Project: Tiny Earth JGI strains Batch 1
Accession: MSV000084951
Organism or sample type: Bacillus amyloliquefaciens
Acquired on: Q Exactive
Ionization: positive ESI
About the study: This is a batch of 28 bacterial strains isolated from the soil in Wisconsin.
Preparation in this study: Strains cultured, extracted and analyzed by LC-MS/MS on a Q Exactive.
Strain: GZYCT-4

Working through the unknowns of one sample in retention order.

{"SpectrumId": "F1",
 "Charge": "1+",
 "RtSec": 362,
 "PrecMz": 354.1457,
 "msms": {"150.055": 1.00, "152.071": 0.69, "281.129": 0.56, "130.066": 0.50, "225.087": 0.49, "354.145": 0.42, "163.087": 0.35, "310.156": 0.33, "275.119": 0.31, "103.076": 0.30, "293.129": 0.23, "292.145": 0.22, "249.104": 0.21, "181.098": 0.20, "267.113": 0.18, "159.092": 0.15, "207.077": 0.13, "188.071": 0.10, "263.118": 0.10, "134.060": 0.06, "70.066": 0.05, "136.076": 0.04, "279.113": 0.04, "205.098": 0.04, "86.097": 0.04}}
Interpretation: Likely formula C19H19N3O4 ([M+H]+, ion C19H20N3O4+). Confidence 0.86.
Assigned peaks: 70.066 C4H8N+; 103.076 C5H11O2+; 130.066 C9H8N+; 134.060 C8H8NO+; 150.055 C8H8NO2+; 152.071 C8H10NO2+; 159.092 C10H11N2+; 163.087 C9H11N2O+; 181.098 C9H13N2O2+; 188.071 C11H10NO2+; 207.077 C10H11N2O3+; 225.087 C10H13N2O4+; 249.104 C16H13N2O+; 263.118 C17H15N2O+ (C2H5NO3 lost); 267.113 C16H15N2O2+ (C3H5NO2 lost); 275.119 C18H15N2O+ (CH5NO3 lost); 281.129 C17H17N2O2+ (C2H3NO2 lost); 292.145 C18H18N3O+ (CH2O3 lost); 310.156 C18H20N3O2+ (CO2 lost); 354.145 C19H20N3O4+ precursor
Ranked candidates for C19H19N3O4 [M+H]+: Cc1ncc(CO)c(C2NC(C(=O)O)Cc3c2[nH]c2ccccc32)c1O (0.46); Cc1ncc(CO)c(C=NC(Cc2c[nH]c3ccccc23)C(=O)O)c1O (0.09); O=C(O)C1=CC(=CC=NC(Cc2c[nH]c3ccccc23)C(=O)O)CCN1 (0.03); not listed (0.42)

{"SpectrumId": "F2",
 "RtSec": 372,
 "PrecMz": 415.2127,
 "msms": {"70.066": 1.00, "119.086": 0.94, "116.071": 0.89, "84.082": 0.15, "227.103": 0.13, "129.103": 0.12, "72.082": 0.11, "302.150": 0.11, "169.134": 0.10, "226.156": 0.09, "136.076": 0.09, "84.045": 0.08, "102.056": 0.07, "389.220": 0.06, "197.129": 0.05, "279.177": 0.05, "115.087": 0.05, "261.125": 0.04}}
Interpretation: Fragments with one fitting formula: 169.134 C9H17N2O+, 136.076 C8H10NO+, 129.103 C6H13N2O+, 119.086 C9H11+, 116.071 C5H10NO2+, 102.056 C4H8NO2+, 84.082 C5H10N+, 84.045 C4H6NO+.

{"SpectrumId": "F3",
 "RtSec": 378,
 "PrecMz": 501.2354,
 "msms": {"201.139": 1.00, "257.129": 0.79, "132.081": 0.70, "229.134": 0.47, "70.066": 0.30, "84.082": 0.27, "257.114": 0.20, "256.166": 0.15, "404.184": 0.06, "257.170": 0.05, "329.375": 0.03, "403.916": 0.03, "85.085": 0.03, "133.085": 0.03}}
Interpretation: Best ion formula, uncertain: C25H33N4O7+. Confidence 0.66.
Assigned peaks: 70.066 C4H8N+; 84.082 C5H10N+; 132.081 C9H10N+; 201.139 C13H17N2+; 229.134 C14H17N2O+; 256.166 C12H22N3O3+; 257.114 C11H17N2O5+; 257.129 C15H17N2O2+; 404.184 C20H26N3O6+ (C5H7NO lost)

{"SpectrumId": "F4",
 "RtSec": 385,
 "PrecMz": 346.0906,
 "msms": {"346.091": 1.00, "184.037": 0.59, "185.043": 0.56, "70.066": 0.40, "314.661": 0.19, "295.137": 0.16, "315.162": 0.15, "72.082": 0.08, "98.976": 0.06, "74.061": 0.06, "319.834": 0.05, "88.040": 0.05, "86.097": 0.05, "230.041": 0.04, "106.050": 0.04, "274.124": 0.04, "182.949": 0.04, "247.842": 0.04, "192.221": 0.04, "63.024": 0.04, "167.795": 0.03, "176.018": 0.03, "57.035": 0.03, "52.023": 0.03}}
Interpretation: Mass differences fit C6H10O5 to 184.037. Fragments with one fitting formula: 106.050 C3H8NO3+, 88.040 C3H6NO2+, 86.097 C5H12N+.

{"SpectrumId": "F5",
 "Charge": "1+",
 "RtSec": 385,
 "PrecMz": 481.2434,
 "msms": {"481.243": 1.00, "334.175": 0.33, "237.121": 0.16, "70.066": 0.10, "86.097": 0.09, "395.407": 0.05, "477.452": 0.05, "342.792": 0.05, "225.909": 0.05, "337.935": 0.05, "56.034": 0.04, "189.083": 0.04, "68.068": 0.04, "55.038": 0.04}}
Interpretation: Likely formula C24H34N4O5 ([M+Na]+, ion C24H34N4NaO5+). Likely class: Polypeptides. A better scan would help confirm this. Confidence 0.92.
Assigned peaks: 70.066 C4H8N+; 86.097 C5H12N+; 237.121 C10H18N2NaO3+; 334.175 C15H25N3NaO4+; 481.243 C24H34N4NaO5+ precursor
Ranked candidates for C24H34N4O5 [M+Na]+: CC(C)C(N)C(=O)N1CCCC1C(=O)N1CCCC1C(=O)NC(Cc1ccccc1)C(=O)O (in silico) (0.20); not listed (0.80)

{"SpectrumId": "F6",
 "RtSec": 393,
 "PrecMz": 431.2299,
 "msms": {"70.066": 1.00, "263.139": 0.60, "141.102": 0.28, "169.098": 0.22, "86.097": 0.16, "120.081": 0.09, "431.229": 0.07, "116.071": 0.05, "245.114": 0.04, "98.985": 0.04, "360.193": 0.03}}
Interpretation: Likely formula C22H30N4O5 ([M+H]+, ion C22H31N4O5+). A better scan would help confirm this. Confidence 0.85.
Assigned peaks: 70.066 C4H8N+; 86.097 C5H12N+; 116.071 C5H10NO2+; 120.081 C8H10N+; 141.102 C7H13N2O+; 169.098 C8H13N2O2+; 263.139 C14H19N2O3+; 431.229 C22H31N4O5+ precursor
Ranked candidates for C22H30N4O5 [M+H]+: CC(N)C(=O)N1CCCC1C(=O)NC(Cc1ccccc1)C(=O)N1CCCC1C(=O)O (in silico) (0.17); not listed (0.83)

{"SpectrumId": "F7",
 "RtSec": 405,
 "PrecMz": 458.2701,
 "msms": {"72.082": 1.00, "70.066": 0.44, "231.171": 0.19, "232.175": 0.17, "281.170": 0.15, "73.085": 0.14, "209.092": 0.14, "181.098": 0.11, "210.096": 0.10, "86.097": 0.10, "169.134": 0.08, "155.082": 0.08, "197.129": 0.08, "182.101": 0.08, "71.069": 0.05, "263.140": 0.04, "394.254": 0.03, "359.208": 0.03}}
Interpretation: Likely formula C21H36N4O7 ([M+H]+, ion C21H37N4O7+). What was isolated is the M+1 isotope of that ion. Confidence 0.81.

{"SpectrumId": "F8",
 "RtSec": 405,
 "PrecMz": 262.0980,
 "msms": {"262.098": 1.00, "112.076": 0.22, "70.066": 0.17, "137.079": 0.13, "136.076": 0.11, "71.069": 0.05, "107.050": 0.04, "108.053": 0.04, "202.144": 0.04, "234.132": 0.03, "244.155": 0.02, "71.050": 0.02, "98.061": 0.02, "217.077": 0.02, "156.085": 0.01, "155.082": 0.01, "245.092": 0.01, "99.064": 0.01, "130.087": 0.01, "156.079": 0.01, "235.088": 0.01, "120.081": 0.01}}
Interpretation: Fragments with one fitting formula: 155.082 C7H11N2O2+, 136.076 C8H10NO+, 107.050 C7H7O+, 98.061 C5H8NO+. Commonly read as 136.076 (tyrosine immonium), though other structures fit.

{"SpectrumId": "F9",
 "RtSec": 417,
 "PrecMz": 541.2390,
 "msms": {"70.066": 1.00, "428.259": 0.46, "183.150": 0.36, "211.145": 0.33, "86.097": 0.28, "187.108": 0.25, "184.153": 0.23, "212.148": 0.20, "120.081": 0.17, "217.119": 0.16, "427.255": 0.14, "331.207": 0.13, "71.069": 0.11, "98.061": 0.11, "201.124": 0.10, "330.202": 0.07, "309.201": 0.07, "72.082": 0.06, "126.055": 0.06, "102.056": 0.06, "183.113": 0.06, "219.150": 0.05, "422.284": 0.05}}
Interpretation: Fragments with one fitting formula: 126.055 C6H8NO2+, 120.081 C8H10N+, 102.056 C4H8NO2+, 98.061 C5H8NO+, 86.097 C5H12N+. Commonly read as 120.081 (phenylalanine immonium), 86.097 (leucine or isoleucine immonium), though other structures fit.

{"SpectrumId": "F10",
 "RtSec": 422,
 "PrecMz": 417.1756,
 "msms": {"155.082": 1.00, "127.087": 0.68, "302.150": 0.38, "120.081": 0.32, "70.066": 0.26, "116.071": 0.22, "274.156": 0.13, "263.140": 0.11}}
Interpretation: Fragments with one fitting formula: 155.082 C7H11N2O2+, 127.087 C6H11N2O+, 120.081 C8H10N+, 116.071 C5H10NO2+. Commonly read as 120.081 (phenylalanine immonium), though other structures fit.

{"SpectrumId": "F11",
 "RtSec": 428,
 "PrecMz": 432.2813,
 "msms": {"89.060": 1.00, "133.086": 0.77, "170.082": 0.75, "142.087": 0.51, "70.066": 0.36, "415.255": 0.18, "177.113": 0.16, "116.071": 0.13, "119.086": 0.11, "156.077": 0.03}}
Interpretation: Best ion formula, uncertain: C18H42NO10+. Confidence 0.67.
Assigned peaks: 70.066 C4H8N+; 89.060 C4H9O2+; 116.071 C5H10NO2+; 119.086 C9H11+; 133.086 C6H13O3+; 142.087 C7H12NO2+; 170.082 C8H12NO3+; 177.113 C8H17O4+; 415.255 C18H39O10+ (NH3 lost)

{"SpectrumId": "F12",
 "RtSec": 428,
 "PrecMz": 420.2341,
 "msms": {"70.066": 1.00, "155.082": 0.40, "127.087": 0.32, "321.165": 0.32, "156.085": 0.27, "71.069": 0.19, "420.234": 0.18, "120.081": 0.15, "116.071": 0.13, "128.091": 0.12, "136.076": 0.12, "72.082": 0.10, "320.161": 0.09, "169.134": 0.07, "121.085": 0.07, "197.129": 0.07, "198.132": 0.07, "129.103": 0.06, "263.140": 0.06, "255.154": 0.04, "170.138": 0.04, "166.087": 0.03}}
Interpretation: Fragments with one fitting formula: 169.134 C9H17N2O+, 155.082 C7H11N2O2+, 136.076 C8H10NO+, 129.103 C6H13N2O+, 127.087 C6H11N2O+, 120.081 C8H10N+, 116.071 C5H10NO2+.

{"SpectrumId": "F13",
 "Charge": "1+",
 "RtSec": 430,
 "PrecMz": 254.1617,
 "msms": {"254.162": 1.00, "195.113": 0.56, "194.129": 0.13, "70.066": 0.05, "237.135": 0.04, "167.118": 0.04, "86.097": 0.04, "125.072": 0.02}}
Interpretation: [M+H]+ of C11H19N5O2; a weak lead is Verpacamide A, NC(N)=NCCCC1NC(=O)C2CCCN2C1=O or something close to it. Likely class: Carboxylic acids and derivatives. Confidence 0.60.
Assigned peaks: 70.066 C4H8N+; 86.097 C5H12N+; 167.118 C9H15N2O+ (C2H5N3O lost); 194.129 C10H16N3O+ (CH4N2O lost); 195.113 C10H15N2O2+ (CH5N3 lost); 237.135 C11H17N4O2+ (NH3 lost); 254.162 C11H20N5O2+ precursor
Ranked candidates for C11H19N5O2 [M+H]+: Verpacamide A, NC(N)=NCCCC1NC(=O)C2CCCN2C1=O (0.60); not listed (0.40)

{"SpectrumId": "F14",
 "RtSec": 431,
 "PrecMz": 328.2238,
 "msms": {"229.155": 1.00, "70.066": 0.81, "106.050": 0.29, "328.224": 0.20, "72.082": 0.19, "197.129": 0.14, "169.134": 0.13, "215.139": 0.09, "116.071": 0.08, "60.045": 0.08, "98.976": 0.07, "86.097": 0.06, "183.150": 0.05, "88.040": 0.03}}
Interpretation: [M+H]+ of C16H29N3O4; a weak lead is Diprotin B, CC(C)CC(NC(=O)C1CCCN1C(=O)C(N)C(C)C)C(=O)O or something close to it. Confidence 0.52.
Assigned peaks: 60.045 C2H6NO+; 70.066 C4H8N+; 72.082 C4H10N+; 86.097 C5H12N+; 106.050 C3H8NO3+; 116.071 C5H10NO2+; 169.134 C9H17N2O+; 183.150 C10H19N2O+; 197.129 C10H17N2O2+; 215.139 C10H19N2O3+; 229.155 C11H21N2O3+ (C5H9NO lost); 328.224 C16H30N3O4+ precursor
Ranked candidates for C16H29N3O4 [M+H]+: Diprotin B, CC(C)CC(NC(=O)C1CCCN1C(=O)C(N)C(C)C)C(=O)O (0.30); CCC(C)C(NC(=O)C1CCCN1C(=O)C(N)C(C)C)C(=O)O (0.11); not listed (0.59)

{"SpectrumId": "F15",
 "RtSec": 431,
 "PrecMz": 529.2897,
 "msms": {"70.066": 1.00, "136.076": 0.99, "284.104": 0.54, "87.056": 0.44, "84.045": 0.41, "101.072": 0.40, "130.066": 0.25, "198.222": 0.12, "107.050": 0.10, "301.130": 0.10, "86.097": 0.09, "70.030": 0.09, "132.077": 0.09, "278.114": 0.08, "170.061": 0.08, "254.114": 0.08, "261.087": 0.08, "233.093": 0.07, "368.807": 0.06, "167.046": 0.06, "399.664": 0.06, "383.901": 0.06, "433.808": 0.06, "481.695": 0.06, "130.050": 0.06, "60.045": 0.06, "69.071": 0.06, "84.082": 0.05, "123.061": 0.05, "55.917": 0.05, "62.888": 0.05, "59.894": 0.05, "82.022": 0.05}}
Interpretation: Fragments with one fitting formula: 136.076 C8H10NO+, 130.066 C9H8N+, 130.050 C5H8NO3+, 107.050 C7H7O+, 101.072 C4H9N2O+, 87.056 C3H7N2O+, 86.097 C5H12N+, 84.045 C4H6NO+. Commonly read as 136.076 (tyrosine immonium), 130.066 (indole methylene), 84.045 (glutamate or glutamine fragment), though other structures fit.

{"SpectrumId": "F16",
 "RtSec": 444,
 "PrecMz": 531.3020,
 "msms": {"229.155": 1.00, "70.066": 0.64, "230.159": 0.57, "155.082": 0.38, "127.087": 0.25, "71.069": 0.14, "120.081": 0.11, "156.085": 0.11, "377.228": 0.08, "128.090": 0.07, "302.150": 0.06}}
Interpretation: Likely formula C27H39N5O6 ([M+H]+, ion C27H40N5O6+). What was isolated is the M+1 isotope of that ion. Confidence 0.74.
